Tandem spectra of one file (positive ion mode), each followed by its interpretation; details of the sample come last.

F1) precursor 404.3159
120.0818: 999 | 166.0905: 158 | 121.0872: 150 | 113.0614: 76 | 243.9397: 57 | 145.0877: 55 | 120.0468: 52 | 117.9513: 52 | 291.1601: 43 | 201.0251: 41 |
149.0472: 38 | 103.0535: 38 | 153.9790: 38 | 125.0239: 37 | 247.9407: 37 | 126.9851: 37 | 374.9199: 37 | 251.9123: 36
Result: [M+H]+ of C25H41NO3; probably Phe-C16:0, CCCCCCCCCCCCCCCC(=O)NC(Cc1ccccc1)C(=O)O or a near isomer. (p = 0.79). RT = 11.5 min.
Chance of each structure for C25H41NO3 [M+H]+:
  79% Phe-C16:0, CCCCCCCCCCCCCCCC(=O)NC(Cc1ccccc1)C(=O)O
  21% not listed
Annotated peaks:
  113.0614: C6H9O2+
  120.0818: C8H10N+
  145.0877: C7H13O3+

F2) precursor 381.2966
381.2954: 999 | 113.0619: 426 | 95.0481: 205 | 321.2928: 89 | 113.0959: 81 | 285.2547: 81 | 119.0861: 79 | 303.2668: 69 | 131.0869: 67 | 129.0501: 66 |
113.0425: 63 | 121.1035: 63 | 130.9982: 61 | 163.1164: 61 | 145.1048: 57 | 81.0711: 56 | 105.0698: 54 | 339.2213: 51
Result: By mass alone: 131.0869 C10H11+, 119.0861 C9H11+, 105.0698 C8H9+, 81.0711 C6H9+. RT = 11.5 min

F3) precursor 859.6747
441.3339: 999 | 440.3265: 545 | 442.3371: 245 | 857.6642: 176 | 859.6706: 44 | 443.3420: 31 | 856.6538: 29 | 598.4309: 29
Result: Ion formula probably C54H92NaO6+. Class: Steroids and steroid derivatives. (p = 0.88). RT = 11.6 min.
Annotated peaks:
  440.3265: C27H45NaO3+•
  441.3339: C27H46NaO3+

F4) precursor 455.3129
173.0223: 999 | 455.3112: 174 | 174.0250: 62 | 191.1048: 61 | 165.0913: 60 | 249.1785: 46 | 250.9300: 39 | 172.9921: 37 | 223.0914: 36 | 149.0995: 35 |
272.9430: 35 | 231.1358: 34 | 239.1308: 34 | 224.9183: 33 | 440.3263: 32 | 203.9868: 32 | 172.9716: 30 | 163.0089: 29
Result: Ion formula probably C27H44NaO4+. (p = 0.67). RT = 11.6 min.
Annotated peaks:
  165.0913: C10H13O2+
  173.0223: C8H6NaO3+
  191.1048: C10H16NaO2+
  455.3112: C27H44NaO4+ precursor

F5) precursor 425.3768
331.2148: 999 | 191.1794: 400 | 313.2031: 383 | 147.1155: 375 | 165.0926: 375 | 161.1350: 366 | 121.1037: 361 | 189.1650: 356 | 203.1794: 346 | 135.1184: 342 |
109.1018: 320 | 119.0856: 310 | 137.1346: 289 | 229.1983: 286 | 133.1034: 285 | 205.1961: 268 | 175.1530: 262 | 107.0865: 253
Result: Ion formula C30H49O+; adduct and structure open. Much of the strong signal is not assigned to this ion. RT = 11.6 min

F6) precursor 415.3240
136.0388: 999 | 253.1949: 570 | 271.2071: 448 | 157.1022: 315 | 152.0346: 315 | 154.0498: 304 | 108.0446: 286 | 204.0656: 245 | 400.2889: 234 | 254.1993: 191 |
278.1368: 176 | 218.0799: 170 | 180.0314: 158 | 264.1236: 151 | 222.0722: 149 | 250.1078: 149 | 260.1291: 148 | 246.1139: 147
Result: By mass alone: 157.1022 C12H13+. RT = 11.7 min

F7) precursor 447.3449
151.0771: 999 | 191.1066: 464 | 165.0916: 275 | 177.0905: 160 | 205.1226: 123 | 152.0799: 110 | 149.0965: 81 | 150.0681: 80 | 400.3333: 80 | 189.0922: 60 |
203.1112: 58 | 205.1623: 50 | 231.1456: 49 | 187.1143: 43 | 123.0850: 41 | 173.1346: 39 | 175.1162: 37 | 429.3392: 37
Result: Tentatively 13'-Carboxy-gamma-tocopherol, Cc1c(O)cc2c(c1C)OC(C)(CCCC(C)CCCC(C)CCCC(C)C(=O)O)CC2 or a related isomer (C28H46O4, [M+H]+). Class: Prenol lipids. (p = 0.51). RT = 11.7 min.
Chance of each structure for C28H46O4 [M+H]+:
  51% 13'-Carboxy-gamma-tocopherol, Cc1c(O)cc2c(c1C)OC(C)(CCCC(C)CCCC(C)CCCC(C)C(=O)O)CC2
  11% CC1=C(C)C(=O)C(CCC(C)CCCC(C)CCCC(C)CCCC(C)C(=O)O)=CC1=O
  3% COc1cc(C)c2c(c1)CCC(C)(CCCC(C)CCCC(C)CCCC(C)C(=O)O)O2
  35% not listed
Annotated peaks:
  149.0965: C10H13O+
  151.0771: C9H11O2+
  165.0916: C10H13O2+
  177.0905: C11H13O2+
  189.0922: C12H13O2+
  191.1066: C12H15O2+
  205.1226: C13H17O2+

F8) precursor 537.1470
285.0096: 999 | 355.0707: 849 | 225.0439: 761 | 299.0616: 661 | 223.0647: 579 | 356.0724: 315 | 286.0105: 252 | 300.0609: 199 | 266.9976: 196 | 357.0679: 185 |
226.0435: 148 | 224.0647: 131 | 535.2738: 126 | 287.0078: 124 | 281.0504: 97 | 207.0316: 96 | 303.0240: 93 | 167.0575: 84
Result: Likely siloxane background ion. (p = 0.95). RT = 11.7 min

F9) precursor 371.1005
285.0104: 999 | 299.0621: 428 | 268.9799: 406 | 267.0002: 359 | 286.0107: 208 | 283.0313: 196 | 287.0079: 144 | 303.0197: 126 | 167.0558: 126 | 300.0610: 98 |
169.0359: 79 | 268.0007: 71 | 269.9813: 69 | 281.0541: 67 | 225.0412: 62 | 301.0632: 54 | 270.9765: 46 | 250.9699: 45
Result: Likely siloxane background ion. (p = 0.95). RT = 11.8 min

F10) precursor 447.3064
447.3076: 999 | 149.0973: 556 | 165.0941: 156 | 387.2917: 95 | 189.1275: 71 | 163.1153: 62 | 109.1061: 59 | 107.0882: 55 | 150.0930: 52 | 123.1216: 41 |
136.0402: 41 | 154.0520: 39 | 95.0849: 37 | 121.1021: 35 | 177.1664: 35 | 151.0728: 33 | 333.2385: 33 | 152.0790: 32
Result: By mass alone: 150.0930 C9H12NO+, 149.0973 C10H13O+, 121.1021 C9H13+. RT = 11.9 min

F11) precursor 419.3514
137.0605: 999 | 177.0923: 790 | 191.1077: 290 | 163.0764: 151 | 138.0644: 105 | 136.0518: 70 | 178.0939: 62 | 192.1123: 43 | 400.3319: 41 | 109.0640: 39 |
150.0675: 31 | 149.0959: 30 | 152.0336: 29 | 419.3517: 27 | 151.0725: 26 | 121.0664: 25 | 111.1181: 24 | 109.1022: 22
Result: Tentatively Cc1cc(O)cc2c1OC(C)(CCCC(C)CCCC(C)CCCC(C)CO)CC2 or a related isomer (C27H46O3, [M+H]+). (p = 0.52). RT = 11.9 min.
Chance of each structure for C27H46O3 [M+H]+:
  49% Cc1cc(O)cc2c1OC(C)(CCCC(C)CCCC(C)CCCC(C)CO)CC2
  51% not listed
Annotated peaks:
  137.0605: C8H9O2+
  163.0764: C10H11O2+
  177.0923: C11H13O2+
  191.1077: C12H15O2+
  419.3517: C27H47O3+ precursor

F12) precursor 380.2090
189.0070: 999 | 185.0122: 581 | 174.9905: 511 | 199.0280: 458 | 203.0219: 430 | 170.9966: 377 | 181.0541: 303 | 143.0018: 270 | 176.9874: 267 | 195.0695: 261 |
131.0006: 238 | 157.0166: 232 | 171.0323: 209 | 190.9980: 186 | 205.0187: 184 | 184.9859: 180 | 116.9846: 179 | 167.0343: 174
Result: Likely metal adduct ion. (p = 0.60). RT = 11.9 min

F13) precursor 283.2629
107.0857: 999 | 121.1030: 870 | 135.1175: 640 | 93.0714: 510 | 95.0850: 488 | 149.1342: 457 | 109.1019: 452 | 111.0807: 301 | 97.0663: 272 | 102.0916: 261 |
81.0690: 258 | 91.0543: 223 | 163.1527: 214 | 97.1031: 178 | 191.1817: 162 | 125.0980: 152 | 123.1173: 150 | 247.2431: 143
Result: C18H35O2+; most likely C18H34O2 as [M+H]+. No structure assigned. (p = 0.86). RT = 11.9 min.
Annotated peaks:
  81.0690: C6H9+
  91.0543: C7H7+
  93.0714: C7H9+
  95.0850: C7H11+
  97.0663: C6H9O+
  107.0857: C8H11+
  109.1019: C8H13+
  111.0807: C7H11O+
  121.1030: C9H13+
  123.1173: C9H15+
  135.1175: C10H15+
  149.1342: C11H17+
  247.2431: C18H31+ loss of 2 H2O

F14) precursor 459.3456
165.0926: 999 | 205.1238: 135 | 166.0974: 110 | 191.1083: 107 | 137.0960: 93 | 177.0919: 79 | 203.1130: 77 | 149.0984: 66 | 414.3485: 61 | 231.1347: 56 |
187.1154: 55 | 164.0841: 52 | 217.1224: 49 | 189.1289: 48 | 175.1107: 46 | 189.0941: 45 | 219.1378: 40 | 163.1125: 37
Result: C29H47O4+; most likely C29H46O4 as [M+H]+. No structure assigned. (p = 0.87). RT = 12.2 min.
Chance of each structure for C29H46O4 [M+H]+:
  13% CC(=CCCC(C)CCCC(C)CCCC1(C)CCc2c(C)c(O)c(C)c(C)c2O1)C(=O)O (in silico)
  10% Cc1c(C)c2c(c(C=O)c1O)CCC(C)(C(=O)CCC(C)CCCC(C)CCCC(C)C)O2
  77% not listed
Annotated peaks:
  137.0960: C9H13O+
  165.0926: C10H13O2+
  177.0919: C11H13O2+
  189.1289: C13H17O+
  191.1083: C12H15O2+
  205.1238: C13H17O2+
  217.1224: C14H17O2+

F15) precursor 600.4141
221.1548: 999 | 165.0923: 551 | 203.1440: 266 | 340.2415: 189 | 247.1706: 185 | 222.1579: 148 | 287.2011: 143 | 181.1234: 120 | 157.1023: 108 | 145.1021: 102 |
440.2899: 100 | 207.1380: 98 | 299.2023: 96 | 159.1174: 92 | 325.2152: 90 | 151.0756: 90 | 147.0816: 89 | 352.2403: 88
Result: By mass alone: 159.1174 C12H15+, 157.1023 C12H13+, 145.1021 C11H13+. RT = 12.2 min

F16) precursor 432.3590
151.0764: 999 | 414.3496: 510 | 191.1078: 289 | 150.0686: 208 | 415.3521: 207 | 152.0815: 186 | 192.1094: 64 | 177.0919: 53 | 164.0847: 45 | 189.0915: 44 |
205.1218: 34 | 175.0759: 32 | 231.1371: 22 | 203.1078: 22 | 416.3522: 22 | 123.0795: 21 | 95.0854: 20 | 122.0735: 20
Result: Precursor loses H2O to 414.3496. Candidate ion formulas, none certain: C26H46N3O2+ (86% of fragment height). If right, neutral C26H45N3O2, [M+H]+. Assuming C26H46N3O2+: assigned ions: 414.3496 C26H44N3O+, 191.1078 C12H15O2+, 189.0915 C12H13O2+, 177.0919 C11H13O2+, 151.0764 C9H11O2+. RT = 12.3 min

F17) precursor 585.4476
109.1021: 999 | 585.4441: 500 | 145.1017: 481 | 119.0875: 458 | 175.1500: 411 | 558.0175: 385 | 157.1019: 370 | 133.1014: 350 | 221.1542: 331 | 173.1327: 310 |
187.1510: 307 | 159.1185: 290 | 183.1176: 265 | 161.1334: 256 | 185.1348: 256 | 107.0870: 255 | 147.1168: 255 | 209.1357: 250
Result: By mass alone: 161.1334 C12H17+, 159.1185 C12H15+, 157.1019 C12H13+, 145.1017 C11H13+, 133.1014 C10H13+, 109.1021 C8H13+, 107.0870 C8H11+. RT = 12.3 min

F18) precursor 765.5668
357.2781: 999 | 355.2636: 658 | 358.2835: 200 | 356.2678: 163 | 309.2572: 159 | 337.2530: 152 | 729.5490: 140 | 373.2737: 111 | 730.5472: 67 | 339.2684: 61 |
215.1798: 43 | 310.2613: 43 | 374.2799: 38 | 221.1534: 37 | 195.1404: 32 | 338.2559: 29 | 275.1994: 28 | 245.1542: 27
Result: C48H77O7+; most likely C48H76O7 as [M+H]+. No structure assigned. Class: Steroids and steroid derivatives. (p = 0.78). RT = 12.3 min.
Chance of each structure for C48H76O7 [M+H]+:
  15% CC(CCC(=O)OC1CCC2(C)C(CCC3C2CC(O)C2(C)C(C(C)CCC(=O)O)CCC32)C1)C1CCC2C3CCC4CC(O)CCC4(C)C3CC(=O)C12C
  8% CC(CCC(=O)OC1CCC2(C)C(C1)CC(O)C1C2CCC2(C)C(C(C)CCC(=O)O)CCC12)C1CCC2C3C(=O)CC4CC(O)CCC4(C)C3CCC12C
  77% not listed
Annotated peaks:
  215.1798: C16H23+
  309.2572: C23H33+
  337.2530: C24H33O+
  339.2684: C24H35O+
  355.2636: C24H35O2+
  357.2781: C24H37O2+
  373.2737: C24H37O3+
  729.5490: C48H73O5+ loss of 2 H2O

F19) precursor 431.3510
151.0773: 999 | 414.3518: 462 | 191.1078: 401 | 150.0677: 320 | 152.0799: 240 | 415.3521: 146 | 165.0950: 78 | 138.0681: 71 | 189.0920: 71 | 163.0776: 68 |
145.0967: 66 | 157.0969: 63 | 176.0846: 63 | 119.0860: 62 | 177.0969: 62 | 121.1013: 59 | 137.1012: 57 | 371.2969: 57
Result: Ion formula C28H47O3+; adduct and structure open. A better scan would help confirm this. Much of the strong signal is not assigned to this ion. RT = 12.4 min

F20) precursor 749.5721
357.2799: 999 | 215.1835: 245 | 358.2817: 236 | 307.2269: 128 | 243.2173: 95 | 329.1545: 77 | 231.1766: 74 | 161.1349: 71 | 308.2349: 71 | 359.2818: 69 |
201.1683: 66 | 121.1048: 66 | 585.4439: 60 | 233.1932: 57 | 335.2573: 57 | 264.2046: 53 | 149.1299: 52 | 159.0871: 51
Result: Ion formula probably C48H77O6+. This ion alone may not settle the call. (p = 0.69). RT = 12.4 min.
Annotated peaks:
  231.1766: C16H23O+
  307.2269: C19H31O3+
  329.1545: C23H21O2+
  335.2573: C21H35O3+
  357.2799: C24H37O2+

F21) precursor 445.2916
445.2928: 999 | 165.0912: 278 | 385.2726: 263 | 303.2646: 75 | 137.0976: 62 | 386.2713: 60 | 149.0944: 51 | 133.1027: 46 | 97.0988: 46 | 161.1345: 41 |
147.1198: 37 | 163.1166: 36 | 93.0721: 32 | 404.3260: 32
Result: Ion formula probably C25H42NaO5+. A better scan would help confirm this. (p = 0.69). RT = 12.4 min.
Annotated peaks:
  133.1027: C10H13+
  137.0976: C9H13O+
  149.0944: C8H14NaO+
  165.0912: C10H13O2+
  385.2726: C23H38NaO3+ loss of C2H4O2
  445.2928: C25H42NaO5+ precursor

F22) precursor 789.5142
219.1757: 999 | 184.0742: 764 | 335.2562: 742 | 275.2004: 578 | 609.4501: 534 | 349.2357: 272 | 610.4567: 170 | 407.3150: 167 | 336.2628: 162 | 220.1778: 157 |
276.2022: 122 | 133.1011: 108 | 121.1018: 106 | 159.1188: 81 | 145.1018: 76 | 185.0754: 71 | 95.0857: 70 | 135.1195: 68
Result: Ion formula probably C42H75N2NaO8P+. This ion alone may not settle the call. (p = 0.69). RT = 12.5 min.
Annotated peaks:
  95.0857: C7H11+
  121.1018: C9H13+
  133.1011: C10H13+
  145.1018: C11H13+
  159.1188: C12H15+
  219.1757: C15H23O+

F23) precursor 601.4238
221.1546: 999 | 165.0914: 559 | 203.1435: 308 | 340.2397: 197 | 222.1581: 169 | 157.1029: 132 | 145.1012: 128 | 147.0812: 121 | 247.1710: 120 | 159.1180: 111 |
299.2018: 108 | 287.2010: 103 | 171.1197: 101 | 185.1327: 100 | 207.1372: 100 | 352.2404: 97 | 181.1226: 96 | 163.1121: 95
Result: Ion formula probably C40H57O4+. (p = 0.79). RT = 12.6 min.
Annotated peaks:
  145.1012: C11H13+
  147.0812: C10H11O+
  157.1029: C12H13+
  159.1180: C12H15+
  163.1121: C11H15O+
  165.0914: C10H13O2+
  181.1226: C11H17O2+
  185.1327: C14H17+
  203.1435: C14H19O+
  221.1546: C14H21O2+
  247.1710: C16H23O2+
  287.2010: C19H27O2+
  299.2018: C20H27O2+
  340.2397: C23H32O2+•

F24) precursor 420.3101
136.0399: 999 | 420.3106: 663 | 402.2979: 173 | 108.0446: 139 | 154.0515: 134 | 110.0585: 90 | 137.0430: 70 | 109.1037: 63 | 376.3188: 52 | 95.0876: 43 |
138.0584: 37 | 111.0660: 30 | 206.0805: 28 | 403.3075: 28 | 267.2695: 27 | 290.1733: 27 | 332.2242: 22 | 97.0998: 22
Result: [M+H]+ of C25H41NO4; probably 2-hydroxy-5-(octadecanoylamino)benzoic acid, CCCCCCCCCCCCCCCCCC(=O)Nc1ccc(O)c(C(=O)O)c1 or a near isomer. (p = 0.76). RT = 12.6 min.
Chance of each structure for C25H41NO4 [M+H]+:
  76% 2-hydroxy-5-(octadecanoylamino)benzoic acid, CCCCCCCCCCCCCCCCCC(=O)Nc1ccc(O)c(C(=O)O)c1
  24% not listed
Annotated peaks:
  108.0446: C6H6NO+
  136.0399: C7H6NO2+
  154.0515: C7H8NO3+
  420.3106: C25H42NO4+ precursor

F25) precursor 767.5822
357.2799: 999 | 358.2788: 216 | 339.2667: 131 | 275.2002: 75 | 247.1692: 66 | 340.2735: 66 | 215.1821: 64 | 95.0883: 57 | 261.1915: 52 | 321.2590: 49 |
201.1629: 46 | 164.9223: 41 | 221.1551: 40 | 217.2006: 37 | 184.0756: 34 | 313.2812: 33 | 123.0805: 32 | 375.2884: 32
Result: Ion formula probably C48H79O7+. A better scan would help confirm this. (p = 0.78). RT = 12.7 min.
Annotated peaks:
  247.1692: C16H23O2+
  275.2002: C18H27O2+
  321.2590: C24H33+
  357.2799: C24H37O2+

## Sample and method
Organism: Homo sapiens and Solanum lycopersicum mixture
Instrument: maXis
Serum percent: 25
Extract: 70/30 methanol/water, SPE Oasis HLB
Material: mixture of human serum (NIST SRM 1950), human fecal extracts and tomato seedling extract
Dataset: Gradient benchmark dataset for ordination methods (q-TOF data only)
